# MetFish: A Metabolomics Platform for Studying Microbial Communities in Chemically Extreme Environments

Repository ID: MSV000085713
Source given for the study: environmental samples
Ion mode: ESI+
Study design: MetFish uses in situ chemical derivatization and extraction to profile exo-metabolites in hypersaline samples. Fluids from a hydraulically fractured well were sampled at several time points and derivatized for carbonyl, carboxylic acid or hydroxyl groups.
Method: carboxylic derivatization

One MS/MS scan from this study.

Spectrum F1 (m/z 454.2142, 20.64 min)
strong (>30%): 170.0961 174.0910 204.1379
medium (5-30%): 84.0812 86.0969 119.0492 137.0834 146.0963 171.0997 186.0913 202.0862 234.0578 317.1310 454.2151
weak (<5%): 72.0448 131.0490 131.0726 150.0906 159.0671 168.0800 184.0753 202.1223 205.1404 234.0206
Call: C25H32N3O3S+; most likely C25H31N3O3S as [M+H]+. No structure assigned.
Assigned peaks: 84.0812: C5H10N+; 86.0969: C5H12N+; 119.0492: C8H7O+; 137.0834: C8H11NO+•; 146.0963: C10H12N+; 170.0961: C12H12N+; 174.0910: C11H12NO+; 186.0913: C12H12NO+; 202.0862: C12H12NO2+; 204.1379: C13H18NO+; 454.2151: precursor
